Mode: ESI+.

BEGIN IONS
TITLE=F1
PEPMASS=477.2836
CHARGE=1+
209.1169 100 C12H17O3+
135.0802 69 C9H11O+
173.0959 18 C12H13O+
210.1204 8
445.2190 7
309.2056 4
136.0837 4
437.1942 3
107.0487 3
191.1062 2
101.0595 2
235.1322 2
57.0701 2
161.0956 1
83.0854 1
253.1429 1
341.1736 1
119.0700 1
101.0961 1
174.0989 1
55.0545 1
123.1168 1
446.2206 1
57.0336 1
81.0697 1
95.0852 1
END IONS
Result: [M+H]+ of C27H40O7, probably CCCCOCCOCC(O)COc1ccc(C(C)(C)c2ccc(OCC(O)CO)cc2)cc1. Likely class: Benzene and substituted derivatives. RT = 340 s.
Structure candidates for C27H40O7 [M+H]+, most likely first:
0.74 CCCCOCCOCC(O)COc1ccc(C(C)(C)c2ccc(OCC(O)CO)cc2)cc1
0.26 something else

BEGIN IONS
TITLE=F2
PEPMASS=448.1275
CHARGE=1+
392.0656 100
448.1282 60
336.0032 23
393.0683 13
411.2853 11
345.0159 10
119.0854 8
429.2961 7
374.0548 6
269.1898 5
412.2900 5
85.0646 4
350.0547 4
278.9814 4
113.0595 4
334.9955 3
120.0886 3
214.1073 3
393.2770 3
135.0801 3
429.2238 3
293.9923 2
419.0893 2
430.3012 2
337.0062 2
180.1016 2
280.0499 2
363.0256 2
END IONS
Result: Likely metal adduct ion. RT = 349 s

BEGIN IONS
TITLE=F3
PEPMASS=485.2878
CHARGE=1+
485.2867 100 C27H42NaO6+ (precursor)
467.2775 12 C27H40NaO5+ (loss of H2O)
151.0751 7 C9H11O2+
123.0803 4 C8H11O+
251.1423 3 C18H19O+
468.2799 3
109.1010 2 C8H13+
407.2564 2 C27H35O3+ (loss of H7NaO3)
313.1792 2 C20H25O3+ (loss of C7H17NaO3)
161.0959 2 C11H13O+
203.1063 2 C13H15O2+
295.1678 2
449.2694 2
269.1533 2 C18H21O2+
293.1529 2
311.1994 2 C21H27O2+ (loss of C6H15NaO4)
95.0854 2 C7H11+
85.0648 2 C5H9O+
81.0697 2 C6H9+
99.0802 2 C6H11O+
425.2650 1 C25H38NaO4+ (loss of C2H4O2)
145.1010 1 C11H13+
189.0901 1 C12H13O2+
121.1011 1
283.1690 1 C19H23O2+
119.0851 1 C9H11+
185.1534 1 C11H21O2+
107.0852 1 C8H11+
END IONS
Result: Tentative composition C27H42NaO6+. A better scan would help confirm this. RT = 351 s.
Structure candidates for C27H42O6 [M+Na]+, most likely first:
0.19 shidasterone, CC1(C)CCC(C(C)(O)C2CCC3(O)C4=CC(=O)C5CC(O)C(O)CC5(C)C4CCC23C)O1
0.04 Podecdysone B, CC(C)(O)CCC(O)C(C)(O)C1CC=C2C3=C(CCC21C)C1(C)CC(O)C(O)CC1C(=O)C3
0.77 something else

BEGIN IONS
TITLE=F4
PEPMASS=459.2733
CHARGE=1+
459.2712 100 C27H39O6+ (precursor)
267.1739 90 C19H23O+ (loss of C8H16O5)
119.0854 88 C9H11+
99.0439 82 C5H7O2+
423.2496 58
441.2572 53
285.1844 47 C19H25O2+ (loss of C8H14O4)
297.2206 39 C21H29O+ (loss of C6H10O5)
135.0803 38 C9H11O+
395.2566 37 C26H35O3+ (loss of CH2O2 + H2O)
127.0388 27 C6H7O3+
81.0698 23 C6H9+
97.0647 20 C6H9O+
275.0547 20 C14H11O6+ (loss of C13H28)
107.0853 17 C8H11+
95.0854 16 C7H11+
109.1011 15 C8H13+
109.0647 15 C7H9O+
121.1009 14
71.0854 14 C5H11+
71.0491 13 C4H7O+
123.1168 13 C9H15+
175.1114 13 C12H15O+
377.2462 13 C26H33O2+ (loss of CH6O4)
268.1776 13
69.0699 11 C5H9+
173.0962 11 C12H13O+
265.1585 11 C19H21O+ (loss of C8H18O5)
END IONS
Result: Tentative composition C27H39O6+. RT = 340 s

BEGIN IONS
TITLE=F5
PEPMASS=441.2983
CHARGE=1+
423.2904 100
277.1065 87
109.1010 69 C8H13+
405.2788 54 C28H37O2+ (loss of 2 H2O)
175.1114 51 C12H15O+
269.1893 50 C19H25O+ (loss of C9H16O3)
441.3006 50 C28H41O4+ (precursor)
267.1739 38 C19H23O+ (loss of C9H18O3)
95.0854 32 C7H11+
99.0803 32 C6H11O+
81.0698 31 C6H9+
155.1063 30 C9H15O2+
268.1812 27 C19H24O+•
137.0959 21 C9H13O+
424.2952 21
107.0853 21 C8H11+
147.1165 19 C11H15+
215.1426 19 C15H19O+
173.0957 17 C12H13O+
189.1271 16 C13H17O+
400.2365 16
69.0698 15 C5H9+
121.1008 15
227.1426 14 C16H19O+
295.2044 14 C21H27O+ (loss of C7H14O3)
145.1008 14 C11H13+
171.1163 13 C13H15+
93.0698 13 C7H9+
END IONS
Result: Composition C28H41O4+; not identified further. Likely class: Steroids and steroid derivatives. RT = 342 s

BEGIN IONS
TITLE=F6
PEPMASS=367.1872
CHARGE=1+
367.1870 100 C21H28NaO4+ (precursor)
227.1402 23 C14H20NaO+ (loss of C7H8O3)
163.0362 19 C7H8NaO3+
293.2105 4
228.1436 2
71.0855 1 C5H11+
99.0803 1 C6H11O+
325.1400 1 C18H22NaO4+ (loss of C3H6)
268.1667 1
125.0960 1
109.1010 1
164.0393 1
81.0698 1
67.0542 1
97.1010 1
95.0854 1
107.0852 1
93.0697 1
275.2006 1
END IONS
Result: Ion C21H28NaO4+, likely [M+Na]+ of C21H28O4; structure open. RT = 340 s.
Structure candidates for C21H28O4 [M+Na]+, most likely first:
0.16 CC1CC(=O)C2=C(O1)OC1(C)CCC3C(C)(C)C=CC(=O)C3(C)C1C2
0.09 CC1CC2=C(CC3C(C)(CCC4C(C)(C)C=CC(=O)C43C)O2)C(=O)O1
0.05 CC(C=O)=CCCC(C)C1=CCC2(C)OC3=C(CC12)C(=O)CCC3O
0.70 something else

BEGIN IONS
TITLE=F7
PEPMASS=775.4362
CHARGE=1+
399.2131 100 C22H32NaO5+
245.1507 24 C14H22NaO2+
177.0519 16 C8H10NaO3+
400.2164 15
246.1542 2
END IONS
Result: Ion C44H64NaO10+, likely [2M+Na]+ of C22H32O5; structure open. Another ion of the same compound would help confirm this. RT = 341 s

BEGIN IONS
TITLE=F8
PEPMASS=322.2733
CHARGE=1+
62.0602 100 C2H8NO+
322.2736 25 C20H36NO2+ (precursor)
95.0854 10 C7H11+
81.0698 10 C6H9+
261.2209 7 C18H29O+ (loss of C2H7NO)
67.0542 6 C5H7+
243.2103 6 C18H27+ (loss of C2H9NO2)
93.0697 6 C7H9+
121.1009 6
107.0854 5 C8H11+
109.1011 5 C8H13+
177.1635 4
135.1166 4
163.1476 3
304.2632 3
149.1322 3
123.1165 3
79.0541 3
173.1322 2
131.0852 2
147.1166 2
133.1010 2
69.0698 2
145.1008 2
305.2454 2
159.1165 2
119.0853 2
83.0853 2
END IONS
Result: A weak lead: NAE 18:3, C20H35NO2, [M+H]+. RT = 344 s

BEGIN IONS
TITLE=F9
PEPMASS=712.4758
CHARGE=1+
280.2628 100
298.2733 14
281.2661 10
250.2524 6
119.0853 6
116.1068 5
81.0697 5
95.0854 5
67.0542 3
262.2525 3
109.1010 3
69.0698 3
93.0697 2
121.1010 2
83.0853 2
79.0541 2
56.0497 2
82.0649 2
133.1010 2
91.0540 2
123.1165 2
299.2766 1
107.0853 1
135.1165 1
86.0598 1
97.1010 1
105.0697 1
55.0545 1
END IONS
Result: By mass alone: 119.0853 C9H11+, 116.1068 C6H14NO+, 81.0697 C6H9+. Tentative formulas, best first: C42H66NO8+, score 0.32. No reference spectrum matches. RT = 350 s

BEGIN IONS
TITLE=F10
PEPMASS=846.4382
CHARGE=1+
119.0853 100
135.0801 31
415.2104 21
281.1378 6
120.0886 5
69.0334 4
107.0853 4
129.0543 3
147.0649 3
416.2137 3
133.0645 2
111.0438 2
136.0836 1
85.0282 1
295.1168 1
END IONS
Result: By mass alone: 135.0801 C9H11O+, 119.0853 C9H11+. Formula: undetermined. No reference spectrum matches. RT = 346 s

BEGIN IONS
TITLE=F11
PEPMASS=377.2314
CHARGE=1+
377.2328 100 C22H33O5+ (precursor)
103.0864 67
123.0438 60 C7H7O2+
86.0599 42
95.0490 41 C6H7O+
359.2228 40
119.0853 39 C9H11+
223.1687 38 C14H23O2+ (loss of C8H10O3)
187.1478 38 C14H19+ (loss of C8H14O5)
95.0853 37 C7H11+
81.0697 37 C6H9+
85.0283 36 C4H5O2+
109.1010 36 C8H13+
327.1942 34 C21H27O3+ (loss of CH6O2)
309.1840 34 C21H25O2+ (loss of CH8O3)
107.0853 33 C8H11+
155.0701 32 C8H11O3+
145.1009 30 C11H13+
201.1635 29 C15H21+ (loss of C7H12O5)
205.1584 28 C14H21O+ (loss of C8H12O4)
341.1745 27
125.0958 24 C8H13O+
159.1167 24 C12H15+
359.1844 23
133.1008 22 C10H13+
281.1892 21 C20H25O+ (loss of C2H8O4)
341.2125 21
201.0908 21 C13H13O2+ (loss of C9H20O3)
END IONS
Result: Ion C22H33O5+, likely [M+H]+ of C22H32O5; structure open. Likely class: Prenol lipids. RT = 350 s

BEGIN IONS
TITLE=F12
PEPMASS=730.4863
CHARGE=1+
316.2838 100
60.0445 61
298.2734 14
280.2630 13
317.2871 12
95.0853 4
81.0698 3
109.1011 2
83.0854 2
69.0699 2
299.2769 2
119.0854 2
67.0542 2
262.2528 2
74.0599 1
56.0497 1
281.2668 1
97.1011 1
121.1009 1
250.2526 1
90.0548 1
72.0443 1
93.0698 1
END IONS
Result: Tentative formulas, best first: C42H68NO9+, score 0.57. If right, neutral C42H67NO9, [M+H]+. Under C42H68NO9+: fragments: 316.2838 C18H38NO3+, 298.2734 C18H36NO2+, 280.2630 C18H34NO+, 60.0445 C2H6NO+. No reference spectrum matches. RT = 344 s

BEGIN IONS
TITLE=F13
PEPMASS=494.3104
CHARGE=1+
209.1169 100 C12H17O3+
135.0802 44 C9H11O+
173.0958 12 C12H13O+
210.1204 7
309.2055 4
136.0838 2
191.1062 2
235.1318 2
341.1740 1
253.1426 1
107.0490 1
101.0597 1
119.0700 1
57.0701 1
END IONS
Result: [M+NH4]+ of C27H40O7, probably CCCCOCCOCC(O)COc1ccc(C(C)(C)c2ccc(OCC(O)CO)cc2)cc1. Likely class: Benzene and substituted derivatives. RT = 340 s.
Structure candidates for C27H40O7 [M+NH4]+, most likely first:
0.78 CCCCOCCOCC(O)COc1ccc(C(C)(C)c2ccc(OCC(O)CO)cc2)cc1
0.22 something else

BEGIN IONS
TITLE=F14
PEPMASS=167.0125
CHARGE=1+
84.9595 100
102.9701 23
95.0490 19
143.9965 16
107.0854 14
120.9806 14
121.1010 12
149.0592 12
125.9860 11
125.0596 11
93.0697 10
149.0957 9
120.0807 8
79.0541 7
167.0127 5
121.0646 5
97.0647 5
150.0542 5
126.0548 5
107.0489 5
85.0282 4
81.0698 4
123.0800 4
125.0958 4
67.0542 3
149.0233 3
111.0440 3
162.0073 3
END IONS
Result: Likely calcium adduct ion: CaC5H7N2O2+. A better scan would help confirm this. RT = 347 s

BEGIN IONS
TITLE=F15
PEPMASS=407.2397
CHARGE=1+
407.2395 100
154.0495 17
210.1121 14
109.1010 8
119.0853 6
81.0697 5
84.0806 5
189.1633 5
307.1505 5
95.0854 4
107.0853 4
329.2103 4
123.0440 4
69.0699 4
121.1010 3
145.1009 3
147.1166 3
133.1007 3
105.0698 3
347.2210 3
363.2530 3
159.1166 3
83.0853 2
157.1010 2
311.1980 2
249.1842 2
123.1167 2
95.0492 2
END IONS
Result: By mass alone: 159.1166 C12H15+, 157.1010 C12H13+, 154.0495 C7H8NO3+, 147.1166 C11H15+, 145.1009 C11H13+, 133.1007 C10H13+, 123.1167 C9H15+, 123.0440 C7H7O2+, 119.0853 C9H11+, 109.1010 C8H13+, 107.0853 C8H11+, 105.0698 C8H9+, 95.0854 C7H11+, 95.0492 C6H7O+, 84.0806 C5H10N+, 83.0853 C6H11+, 81.0697 C6H9+, 69.0699 C5H9+. Commonly read as 84.0806 (lysine or pipecolate immonium), though other structures fit. Formula: undetermined. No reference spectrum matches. RT = 351 s

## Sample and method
Species: Alternaria
Instrument: Q Exactive
Study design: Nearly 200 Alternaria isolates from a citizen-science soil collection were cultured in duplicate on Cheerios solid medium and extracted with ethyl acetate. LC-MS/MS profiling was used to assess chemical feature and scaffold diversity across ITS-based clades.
Time: 3 weeks
Extract: ethyl acetate
Method: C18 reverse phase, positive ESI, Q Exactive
Material: fungal culture extract
Data set: Chemical and Genetic Fungal Diversity
